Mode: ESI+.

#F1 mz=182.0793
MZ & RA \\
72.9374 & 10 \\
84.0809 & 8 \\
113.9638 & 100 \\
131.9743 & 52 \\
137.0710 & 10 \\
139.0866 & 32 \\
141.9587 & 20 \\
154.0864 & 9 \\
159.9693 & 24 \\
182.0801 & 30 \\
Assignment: By mass alone: 137.0710 C7H9N2O+, 84.0809 C5H10N+. No formula scored well. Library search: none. It comes off at 0.6 min.

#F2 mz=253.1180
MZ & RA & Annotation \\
70.0655 & 14 & C4H8N+ \\
84.0809 & 29 & C5H10N+ \\
96.0445 & 22 & C5H6NO+ \\
107.0491 & 12 & C7H7O+ \\
130.0862 & 8 & C6H12NO2+ \\
147.0222 & 18 &  \\
148.1124 & 6 & C10H14N+ \\
207.1129 & 40 & C11H15N2O2+ \\
237.1598 & 27 &  \\
253.1185 & 100 & C12H17N2O4+ precursor \\
Assignment: Likely formula C12H16N2O4 ([M+H]+, ion C12H17N2O4+). Estimated probability 0.84. It comes off at 0.6 min.

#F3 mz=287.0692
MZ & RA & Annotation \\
70.0654 & 15 & C4H8N+ \\
84.0809 & 16 & C5H10N+ \\
98.0601 & 22 & C5H8NO+ \\
116.0706 & 9 & C5H10NO2+ \\
138.0372 & 53 & C7H8NS+ \\
184.0428 & 15 & C8H10NO2S+ \\
229.0643 & 22 & C9H13N2O3S+ \\
241.0641 & 45 & C10H13N2O3S+ \\
259.0745 & 100 & C10H15N2O4S+ \\
287.0701 & 24 & C11H15N2O5S+ precursor \\
Assignment: Likely formula C11H14N2O5S ([M+H]+, ion C11H15N2O5S+). Estimated probability 0.74. It comes off at 0.6 min.

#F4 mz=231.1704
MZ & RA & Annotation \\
69.0702 & 4 & C5H9+ \\
84.0809 & 5 & C5H10N+ \\
86.0966 & 100 & C5H12N+ \\
112.0506 & 5 &  \\
113.0346 & 15 & C4H5N2O2+ \\
129.1023 & 4 & C6H13N2O+ \\
215.0943 & 3 &  \\
231.1701 & 6 & C11H23N2O3+ precursor \\
Assignment: [M+H]+ of C11H22N2O3; a weak lead is H-Ile-Val-OH, CCC(C)C(N)C(=O)NC(C(=O)O)C(C)C or something close to it. Class: Carboxylic acids and derivatives. Estimated probability 0.51. It comes off at 0.6 min.
Chance of each structure for C11H22N2O3 [M+H]+: H-Ile-Val-OH, CCC(C)C(N)C(=O)NC(C(=O)O)C(C)C (0.51) | Leucylvaline, CC(C)CC(N)C(=O)NC(C(=O)O)C(C)C (0.06) | not listed (0.43)

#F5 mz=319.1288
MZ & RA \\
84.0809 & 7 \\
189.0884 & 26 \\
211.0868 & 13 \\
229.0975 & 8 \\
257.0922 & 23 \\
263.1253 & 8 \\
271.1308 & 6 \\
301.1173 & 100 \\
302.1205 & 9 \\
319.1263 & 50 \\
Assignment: Neutral losses: H2O to 301.1173. Candidate ion formulas, none certain: C16H19N2O5+ (67% of fragment height). The first would be C16H18N2O5 as [M+H]+. If C16H19N2O5+: fragment formulas: 301.1173 C16H17N2O4+, 257.0922 C14H13N2O3+, 229.0975 C13H13N2O2+, 211.0868 C13H11N2O+, 84.0809 C5H10N+. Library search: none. It comes off at 0.6 min.

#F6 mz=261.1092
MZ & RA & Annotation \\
84.0445 & 9 & C4H6NO+ \\
86.0966 & 14 &  \\
132.1020 & 13 &  \\
151.0729 & 100 &  \\
152.0570 & 16 & C5H6N5O+ \\
197.1287 & 14 &  \\
232.0970 & 16 &  \\
243.1342 & 10 &  \\
244.0968 & 18 &  \\
261.1084 & 60 & C11H13N6O2+ precursor \\
Assignment: Best ion formula, uncertain: C11H13N6O2+. Estimated probability 0.51. It comes off at 0.6 min.

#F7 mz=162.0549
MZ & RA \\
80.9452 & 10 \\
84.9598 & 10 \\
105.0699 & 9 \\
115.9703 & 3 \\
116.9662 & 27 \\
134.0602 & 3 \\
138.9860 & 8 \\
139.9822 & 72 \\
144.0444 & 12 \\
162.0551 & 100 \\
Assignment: Reads as magnesium adduct ion (MgC3H12N3OS+). Estimated probability 0.56. It comes off at 0.7 min.

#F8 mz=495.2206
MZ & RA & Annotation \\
79.0544 & 7 & C6H7+ \\
151.0728 & 10 &  \\
152.0568 & 100 & C5H6N5O+ \\
247.1302 & 18 & C11H15N6O+ \\
248.1134 & 29 & C11H14N5O2+ \\
Assignment: Likely formula C11H13N5O2 ([2M+H]+, ion C22H27N10O4+). Another ion of the same compound would help confirm this. Estimated probability 0.72. It comes off at 0.7 min.

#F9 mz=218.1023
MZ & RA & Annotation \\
71.0495 & 12 & C4H7O+ \\
84.0445 & 35 & C4H6NO+ \\
84.0810 & 9 & C5H10N+ \\
102.0550 & 26 & C4H8NO2+ \\
130.0500 & 100 & C5H8NO3+ \\
148.0605 & 52 & C5H10NO4+ \\
158.0967 & 10 &  \\
172.0430 & 8 &  \\
175.1231 & 21 &  \\
194.9437 & 8 &  \\
Assignment: [M+H]+ of C9H15NO5; best candidate, uncertain: 2-(butanoylamino)pentanedioic acid, CCCC(=O)NC(CCC(=O)O)C(=O)O. Estimated probability 0.64. It comes off at 0.7 min.
Chance of each structure for C9H15NO5 [M+H]+: 2-(butanoylamino)pentanedioic acid, CCCC(=O)NC(CCC(=O)O)C(=O)O (0.64) | not listed (0.36)

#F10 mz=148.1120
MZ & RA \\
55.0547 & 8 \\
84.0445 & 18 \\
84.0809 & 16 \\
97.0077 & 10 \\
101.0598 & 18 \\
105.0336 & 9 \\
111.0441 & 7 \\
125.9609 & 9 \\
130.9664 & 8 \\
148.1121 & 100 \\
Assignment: Best ion formula, uncertain: C10H14N+. A better scan would help confirm this. It comes off at 0.7 min.

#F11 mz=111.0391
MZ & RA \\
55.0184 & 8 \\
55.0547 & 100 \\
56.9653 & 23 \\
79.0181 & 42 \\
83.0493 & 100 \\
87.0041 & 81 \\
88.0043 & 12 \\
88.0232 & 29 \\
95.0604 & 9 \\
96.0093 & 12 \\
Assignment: No formula scored well. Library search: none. It comes off at 0.7 min.

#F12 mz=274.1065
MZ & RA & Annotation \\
70.0654 & 10 & C4H8N+ \\
72.0811 & 10 & C4H10N+ \\
84.0446 & 10 & C4H6NO+ \\
84.0809 & 11 & C5H10N+ \\
115.0866 & 5 &  \\
116.0708 & 7 & C5H10NO2+ \\
129.1022 & 19 &  \\
156.0656 & 40 & C7H10NO3+ \\
259.0836 & 8 & C14H13NO4+• \\
274.1071 & 100 & C15H16NO4+ precursor \\
Assignment: Best ion formula, uncertain: C15H16NO4+. A better scan would help confirm this. Estimated probability 0.74. It comes off at 0.7 min.

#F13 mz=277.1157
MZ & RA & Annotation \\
70.0654 & 21 & C4H8N+ \\
84.0809 & 17 & C5H10N+ \\
86.0967 & 11 & C5H12N+ \\
114.0547 & 7 & C5H8NO2+ \\
116.0708 & 8 & C5H10NO2+ \\
121.0648 & 16 & C8H9O+ \\
157.0609 & 35 & C6H9N2O3+ \\
232.0946 & 39 & C11H15NNaO3+ \\
259.1066 & 7 & C12H16N2NaO3+ \\
277.1161 & 100 & C12H18N2NaO4+ precursor \\
Assignment: Best ion formula, uncertain: C12H18N2NaO4+. Another ion of the same compound would help confirm this. Estimated probability 0.81. It comes off at 0.7 min.

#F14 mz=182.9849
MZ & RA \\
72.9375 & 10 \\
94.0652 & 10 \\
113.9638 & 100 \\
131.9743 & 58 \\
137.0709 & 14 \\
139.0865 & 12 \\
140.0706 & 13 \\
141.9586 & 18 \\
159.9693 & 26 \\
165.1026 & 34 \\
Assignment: Reads as inorganic or metal-containing ion. A better scan would help confirm this. Estimated probability 0.78. It comes off at 0.7 min.

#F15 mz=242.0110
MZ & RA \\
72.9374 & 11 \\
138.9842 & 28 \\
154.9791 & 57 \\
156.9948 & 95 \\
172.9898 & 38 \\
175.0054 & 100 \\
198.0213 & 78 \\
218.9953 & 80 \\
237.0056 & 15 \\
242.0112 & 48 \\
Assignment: Reads as iron adduct ion (FeC8H12NO4+). Estimated probability 0.91. It comes off at 0.7 min.

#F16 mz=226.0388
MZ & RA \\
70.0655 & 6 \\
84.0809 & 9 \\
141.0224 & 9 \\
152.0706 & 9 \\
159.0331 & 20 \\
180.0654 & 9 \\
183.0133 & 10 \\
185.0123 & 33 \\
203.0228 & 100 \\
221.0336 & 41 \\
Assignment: Reads as metal adduct ion. Estimated probability 0.54. It comes off at 0.7 min.

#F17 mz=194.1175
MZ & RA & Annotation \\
58.0656 & 9 & C3H8N+ \\
70.0654 & 25 & C4H8N+ \\
72.0809 & 5 & C4H10N+ \\
84.0809 & 4 & C5H10N+ \\
89.0600 & 6 &  \\
112.0869 & 31 &  \\
135.0441 & 34 & C8H7O2+ \\
138.0664 & 6 &  \\
170.9729 & 4 &  \\
194.1175 & 100 & C11H16NO2+ precursor \\
Assignment: Likely formula C11H15NO2 ([M+H]+, ion C11H16NO2+). Estimated probability 0.82. It comes off at 0.8 min.

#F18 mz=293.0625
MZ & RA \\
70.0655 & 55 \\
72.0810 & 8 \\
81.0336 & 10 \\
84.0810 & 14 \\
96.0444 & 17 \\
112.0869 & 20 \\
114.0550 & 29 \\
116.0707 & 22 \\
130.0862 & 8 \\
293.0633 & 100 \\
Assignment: By mass alone: 112.0869 C5H10N3+, 84.0810 C5H10N+, 81.0336 C5H5O+, 72.0810 C4H10N+, 70.0655 C4H8N+. Candidate ion formulas, none certain: C10H17N2O4S2+ (85% of fragment height). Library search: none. It comes off at 0.8 min.

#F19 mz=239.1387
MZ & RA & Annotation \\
89.0597 & 7 &  \\
121.1011 & 8 & C9H13+ \\
134.0964 & 10 & C9H12N+ \\
175.1234 & 9 & C11H15N2+ \\
192.0654 & 23 &  \\
193.0692 & 13 &  \\
193.1335 & 83 & C11H17N2O+ \\
203.0225 & 8 &  \\
222.1245 & 21 &  \\
239.1388 & 100 & C12H19N2O3+ precursor \\
Assignment: Best ion formula, uncertain: C12H19N2O3+. Estimated probability 0.84. It comes off at 0.8 min.

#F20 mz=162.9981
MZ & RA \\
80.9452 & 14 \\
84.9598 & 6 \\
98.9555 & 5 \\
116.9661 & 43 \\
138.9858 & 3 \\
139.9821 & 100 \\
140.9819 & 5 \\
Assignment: Reads as inorganic or metal-containing ion. Estimated probability 0.80. It comes off at 0.8 min.

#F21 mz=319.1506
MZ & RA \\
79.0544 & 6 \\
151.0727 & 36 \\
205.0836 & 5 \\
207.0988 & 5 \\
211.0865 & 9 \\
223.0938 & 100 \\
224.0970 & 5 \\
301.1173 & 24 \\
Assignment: By mass alone: 79.0544 C6H7+. No formula scored well. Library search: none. It comes off at 0.8 min.

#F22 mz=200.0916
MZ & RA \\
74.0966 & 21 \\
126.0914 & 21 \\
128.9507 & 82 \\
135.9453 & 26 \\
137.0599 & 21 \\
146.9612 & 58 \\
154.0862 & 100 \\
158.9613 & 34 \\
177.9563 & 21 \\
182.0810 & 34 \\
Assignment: Ion formula C9H14NO4+; adduct and structure open. A better scan would help confirm this. Much of the strong signal is not assigned to this ion. It comes off at 0.8 min.

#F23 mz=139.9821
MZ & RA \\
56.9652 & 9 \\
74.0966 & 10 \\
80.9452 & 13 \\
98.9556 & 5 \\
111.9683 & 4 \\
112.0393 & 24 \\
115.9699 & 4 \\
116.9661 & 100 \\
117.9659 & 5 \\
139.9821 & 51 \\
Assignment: Reads as inorganic or metal-containing ion. A better scan would help confirm this. Estimated probability 0.78. It comes off at 0.8 min.

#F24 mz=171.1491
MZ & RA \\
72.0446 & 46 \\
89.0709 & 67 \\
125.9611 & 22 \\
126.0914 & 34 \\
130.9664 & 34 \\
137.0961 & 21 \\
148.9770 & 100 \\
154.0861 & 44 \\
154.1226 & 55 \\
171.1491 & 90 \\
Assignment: Likely formula C9H18N2O ([M+H]+, ion C9H19N2O+). Much of the strong signal is not assigned to this ion. It comes off at 0.9 min.

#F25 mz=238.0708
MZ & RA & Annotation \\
84.0445 & 17 & C4H6NO+ \\
114.0550 & 45 & C5H8NO2+ \\
142.0499 & 85 & C6H8NO3+ \\
148.0759 & 7 & C9H10NO+ \\
163.1230 & 20 &  \\
164.0706 & 17 & C9H10NO2+ \\
175.1229 & 9 &  \\
192.0655 & 100 & C10H10NO3+ \\
193.1335 & 36 &  \\
238.0710 & 7 & C11H12NO5+ precursor \\
Assignment: [M+H]+ of C11H11NO5; best candidate, uncertain: O=C(CN1C(=O)CCC1C(=O)O)c1ccco1. Class: Carboxylic acids and derivatives. Estimated probability 0.65. It comes off at 0.9 min.
Chance of each structure for C11H11NO5 [M+H]+: O=C(CN1C(=O)CCC1C(=O)O)c1ccco1 (0.65) | not listed (0.35)

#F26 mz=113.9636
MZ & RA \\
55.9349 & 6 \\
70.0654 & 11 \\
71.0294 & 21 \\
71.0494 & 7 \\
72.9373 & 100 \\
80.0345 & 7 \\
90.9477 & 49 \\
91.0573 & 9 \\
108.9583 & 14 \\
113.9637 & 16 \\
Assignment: Reads as iron adduct ion (FeC2H4NO+). Estimated probability 0.97. It comes off at 0.9 min.

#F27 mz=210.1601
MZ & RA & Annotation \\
84.0808 & 17 & C5H10N+ \\
96.0444 & 18 & C5H6NO+ \\
107.0492 & 15 & C7H7O+ \\
109.0761 & 100 & C6H9N2+ \\
126.1026 & 40 & C6H12N3+ \\
137.0596 & 13 &  \\
164.0703 & 22 &  \\
192.1018 & 21 &  \\
192.1493 & 14 & C11H18N3+ \\
210.1607 & 52 & C11H20N3O+ precursor \\
Assignment: Likely formula C11H19N3O ([M+H]+, ion C11H20N3O+). Estimated probability 0.83. It comes off at 0.9 min.

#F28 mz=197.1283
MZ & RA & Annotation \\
84.0809 & 64 & C5H10N+ \\
111.0553 & 40 & C5H7N2O+ \\
130.0863 & 15 & C6H12NO2+ \\
134.0964 & 100 & C9H12N+ \\
136.0757 & 15 & C8H10NO+ \\
151.0865 & 15 & C8H11N2O+ \\
174.1132 & 25 &  \\
174.9853 & 16 &  \\
179.0819 & 14 &  \\
197.1281 & 30 & C10H17N2O2+ precursor \\
Assignment: [M+H]+ of C10H16N2O2; best candidate, uncertain: alpha-Amino-1H-pyrrole-1-hexanoic acid, NC(CCCCn1cccc1)C(=O)O. Estimated probability 0.60. It comes off at 0.9 min.
Chance of each structure for C10H16N2O2 [M+H]+: alpha-Amino-1H-pyrrole-1-hexanoic acid, NC(CCCCn1cccc1)C(=O)O (0.60) | not listed (0.40)

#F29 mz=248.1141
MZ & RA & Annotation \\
70.0654 & 4 & C4H8N+ \\
79.0544 & 4 & C6H7+ \\
86.0964 & 2 &  \\
112.0869 & 3 & C5H10N3+ \\
151.0727 & 12 &  \\
152.0568 & 12 & C5H6N5O+ \\
215.0799 & 3 & C10H9N5O+• \\
217.0959 & 2 & C10H11N5O+• \\
230.1033 & 14 & C11H12N5O+ \\
248.1136 & 100 & C11H14N5O2+ precursor \\
Assignment: Likely formula C11H13N5O2 ([M+H]+, ion C11H14N5O2+). Estimated probability 0.86. It comes off at 0.9 min.
Chance of each structure for C11H13N5O2 [M+H]+: Nc1nc2c(ncn2C2C=CC(CO)C2)c(=O)[nH]1 (0.28) | Nc1nc2c(ncn2C2CC=C(CO)C2)c(=O)[nH]1 (0.10) | Nc1nc2c(ncn2C(O)C2C=CCC2)c(=O)[nH]1 (0.08) | Nc1nc2c(ncn2C2CC=CC2CO)c(=O)[nH]1 (0.05) | 2-amino-9-(4-hydroxycyclohex-2-en-1-yl)-1H-purin-6-one, Nc1nc2c(ncn2C2C=CC(O)CC2)c(=O)[nH]1 (0.03) | not listed (0.46)

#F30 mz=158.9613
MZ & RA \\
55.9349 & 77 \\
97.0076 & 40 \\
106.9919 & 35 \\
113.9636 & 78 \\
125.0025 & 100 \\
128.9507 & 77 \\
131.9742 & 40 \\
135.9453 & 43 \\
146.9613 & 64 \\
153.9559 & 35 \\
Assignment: Reads as inorganic or metal-containing ion. Estimated probability 0.80. It comes off at 0.9 min.

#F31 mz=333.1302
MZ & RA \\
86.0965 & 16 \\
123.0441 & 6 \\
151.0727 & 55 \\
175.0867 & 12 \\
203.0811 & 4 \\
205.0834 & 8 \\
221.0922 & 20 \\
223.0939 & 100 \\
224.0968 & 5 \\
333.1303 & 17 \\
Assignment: By mass alone: 123.0441 C7H7O2+, 86.0965 C5H12N+. No formula scored well. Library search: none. It comes off at 0.9 min.

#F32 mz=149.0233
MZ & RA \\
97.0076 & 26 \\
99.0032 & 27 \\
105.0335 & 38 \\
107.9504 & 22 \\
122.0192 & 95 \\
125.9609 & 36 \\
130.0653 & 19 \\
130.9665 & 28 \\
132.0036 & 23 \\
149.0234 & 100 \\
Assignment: Neutral losses: CO2 to 105.0335. No formula scored well. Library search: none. It comes off at 0.9 min.

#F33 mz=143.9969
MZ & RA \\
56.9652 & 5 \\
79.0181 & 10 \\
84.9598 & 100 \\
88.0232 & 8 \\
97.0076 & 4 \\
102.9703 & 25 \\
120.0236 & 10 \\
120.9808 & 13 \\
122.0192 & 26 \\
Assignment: Reads as inorganic or metal-containing ion. Estimated probability 0.80. It comes off at 0.9 min.

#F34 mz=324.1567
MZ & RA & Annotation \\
70.0655 & 15 & C4H8N+ \\
84.0808 & 43 & C5H10N+ \\
86.0967 & 12 & C5H12N+ \\
96.0445 & 14 & C5H6NO+ \\
120.0810 & 16 & C8H10N+ \\
130.0866 & 18 & C6H12NO2+ \\
166.0611 & 84 & C7H8N3O2+ \\
207.1131 & 22 & C11H15N2O2+ \\
261.1233 & 100 &  \\
324.1541 & 50 &  \\
Assignment: Best ion formula, uncertain: C12H26N3O5S+. Another ion of the same compound would help confirm this. Estimated probability 0.56. It comes off at 0.9 min.

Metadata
Source: Homo sapiens
MS platform: Q Exactive
Preparation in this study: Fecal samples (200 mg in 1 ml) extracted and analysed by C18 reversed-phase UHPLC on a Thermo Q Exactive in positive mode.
Method: C18 RP UHPLC positive, Q Exactive
Material: stool
Treatment: stored dry (no buffer)
Study: Neurogerm Core buffer-stored samples.
Accession: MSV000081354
